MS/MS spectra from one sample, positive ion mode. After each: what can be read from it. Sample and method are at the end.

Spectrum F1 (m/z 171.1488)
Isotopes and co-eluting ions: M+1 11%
# big peaks
171.1498 [C9H19N2O+ precursor]; 89.0707 [C3H9N2O+ (C6H10 lost)]; 72.0442 [C3H6NO+ (C6H13N lost)]; 46.0651 [C2H8N+]
# mid-size peaks
62.0128
Annotation: Likely formula C9H18N2O ([M+H]+, ion C9H19N2O+). Likely class: Organic carbonic acids and derivatives. Observed at 14.5 min. Collision energy 50.
Chance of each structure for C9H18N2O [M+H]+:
- 3-Cyclohexyl-1,1-dimethylurea, CN(C)C(=O)NC1CCCCC1 (0.08)
- 1-Cyclohexyl-3-ethylurea, CCNC(=O)NC1CCCCC1 (0.06)
- something else (0.86)

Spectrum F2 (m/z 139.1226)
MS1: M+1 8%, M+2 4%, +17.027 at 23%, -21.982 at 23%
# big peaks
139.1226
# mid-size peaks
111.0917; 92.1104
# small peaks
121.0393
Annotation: Composition C8H15N2+; not identified further. A better scan would help confirm this. Observed at 14.5 min. Collision energy 50.

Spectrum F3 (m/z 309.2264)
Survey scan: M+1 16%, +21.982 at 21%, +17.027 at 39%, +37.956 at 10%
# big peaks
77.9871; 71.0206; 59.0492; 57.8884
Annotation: Best ion formula, uncertain: C15H33O6+. A better scan would help confirm this. Some main peaks are unassigned, so the spectrum may be mixed. Observed at 14.5 min. Collision energy 50.

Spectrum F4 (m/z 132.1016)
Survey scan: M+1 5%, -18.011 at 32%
# big peaks
86.0963 [C5H12N+ (CH2O2 lost)]
# small peaks
132.1021 [C6H14NO2+ precursor]; 69.0699 [C5H9+ (CH5NO2 lost)]; 65.8923; 52.9350; 50.0183; 44.0495 [C2H6N+ (C4H8O2 lost)]
Annotation: [M+H]+ of C6H13NO2; probably Leucine, CC(C)CC(N)C(=O)O or a near isomer. Likely class: Carboxylic acids and derivatives. Observed at 14.5 min. Collision energy 50.
Chance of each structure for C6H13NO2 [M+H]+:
- Leucine, CC(C)CC(N)C(=O)O (0.81)
- something else (0.19)

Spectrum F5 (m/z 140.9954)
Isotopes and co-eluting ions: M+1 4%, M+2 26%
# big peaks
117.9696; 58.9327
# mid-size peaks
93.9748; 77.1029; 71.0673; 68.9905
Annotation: Reads as inorganic or metal-containing ion. A better scan would help confirm this. Observed at 14.5 min. Collision energy 50.

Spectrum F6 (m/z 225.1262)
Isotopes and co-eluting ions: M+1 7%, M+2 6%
# big peaks
225.1259 [C8H21N2O3S+ precursor]; 168.0689 [C5H14NO3S+ (C3H7N lost)]; 58.0651 [C3H8N+]
# mid-size peaks
216.1312; 80.8907; 51.9228
Annotation: Composition C8H21N2O3S+; not identified further. A better scan would help confirm this. Observed at 14.5 min. Collision energy 50.
Chance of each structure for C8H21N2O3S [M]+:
- 3-aminopropyl-dimethyl-(3-sulfopropyl)azanium, C[N+](C)(CCCN)CCCS(=O)(=O)O (0.30)
- something else (0.70)

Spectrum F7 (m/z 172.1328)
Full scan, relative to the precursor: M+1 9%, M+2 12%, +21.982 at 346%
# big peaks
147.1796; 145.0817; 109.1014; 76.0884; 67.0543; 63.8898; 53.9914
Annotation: Composition C9H18NO2+; not identified further. Some main peaks are unassigned, so the spectrum may be mixed. Observed at 14.5 min. Collision energy 50.

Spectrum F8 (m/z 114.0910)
# big peaks
114.0916 [C6H12NO+ precursor]; 72.0809 [C4H10N+ (C2H2O lost)]; 44.0495 [C2H6N+ (C4H6O lost)]
# mid-size peaks
55.0662
Annotation: Likely formula C6H11NO ([M+H]+, ion C6H12NO+). The spectrum may be mixed. Observed at 14.5 min. Collision energy 50.
Chance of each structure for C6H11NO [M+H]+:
- 1-(2,3-dimethylaziridin-1-yl)ethanone, CC(=O)N1C(C)C1C (0.09)
- 1-(2,2-dimethylaziridin-1-yl)ethanone, CC(=O)N1CC1(C)C (0.04)
- N-acetylpyrrolidine, CC(=O)N1CCCC1 (0.04)
- something else (0.83)

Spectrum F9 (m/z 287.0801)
# big peaks
243.7269; 180.0817; 177.0676 [C7H14O3P+]; 161.9469; 63.9484
Annotation: Likely formula C9H20O6P2 ([M+H]+, ion C9H21O6P2+). A better scan would help confirm this. Observed at 14.5 min. Collision energy 50.
Chance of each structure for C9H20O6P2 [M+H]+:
- CCC1(COP(C)(=O)OC)COP(C)(=O)OC1 (0.38)
- something else (0.62)

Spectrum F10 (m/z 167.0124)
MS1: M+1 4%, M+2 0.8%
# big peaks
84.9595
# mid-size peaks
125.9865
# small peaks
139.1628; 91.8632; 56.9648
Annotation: Reads as inorganic or metal-containing ion. Observed at 14.5 min. Collision energy 50.

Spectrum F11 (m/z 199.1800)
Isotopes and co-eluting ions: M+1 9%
# big peaks
100.0753 [C5H10NO+ (C6H13N lost)]; 74.0965 [C4H12N+]
# mid-size peaks
55.0543 [C4H7+]; 53.0369
Annotation: Likely formula C11H22N2O ([M+H]+, ion C11H23N2O+). Likely class: Organic carbonic acids and derivatives. Observed at 14.5 min. Collision energy 50.
Chance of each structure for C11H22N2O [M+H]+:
- 3-cyclohexyl-1,1-diethylurea, CCN(CC)C(=O)NC1CCCCC1 (0.29)
- something else (0.71)

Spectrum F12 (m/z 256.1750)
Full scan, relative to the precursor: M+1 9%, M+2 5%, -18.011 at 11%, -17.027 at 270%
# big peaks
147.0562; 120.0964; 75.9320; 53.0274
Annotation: Composition C10H26NO6+; not identified further. Another ion of the same compound would help confirm this. Some main peaks are unassigned, so the spectrum may be mixed. Observed at 14.5 min. Collision energy 50.

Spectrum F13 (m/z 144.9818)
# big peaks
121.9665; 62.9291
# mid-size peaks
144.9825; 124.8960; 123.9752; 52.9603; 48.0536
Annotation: Reads as inorganic or metal-containing ion. The spectrum may be mixed. Observed at 14.5 min. Collision energy 50.

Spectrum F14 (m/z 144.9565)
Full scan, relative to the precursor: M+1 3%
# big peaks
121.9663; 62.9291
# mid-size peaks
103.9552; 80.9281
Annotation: Reads as inorganic or metal-containing ion. Observed at 14.6 min. Collision energy 50.

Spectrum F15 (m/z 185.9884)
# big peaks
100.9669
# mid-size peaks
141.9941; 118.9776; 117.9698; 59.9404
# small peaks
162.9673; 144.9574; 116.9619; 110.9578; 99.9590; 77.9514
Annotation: Reads as inorganic or metal-containing ion. The spectrum may be mixed. Observed at 14.6 min. Collision energy 50.

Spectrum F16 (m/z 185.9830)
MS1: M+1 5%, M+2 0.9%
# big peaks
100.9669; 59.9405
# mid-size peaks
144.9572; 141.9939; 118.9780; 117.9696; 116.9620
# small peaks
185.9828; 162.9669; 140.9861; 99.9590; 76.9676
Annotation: Reads as inorganic or metal-containing ion. Observed at 14.6 min. Collision energy 50.

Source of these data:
Acquired on: Thermo Orbitrap Exploris 240
Run details: run type: blank
Data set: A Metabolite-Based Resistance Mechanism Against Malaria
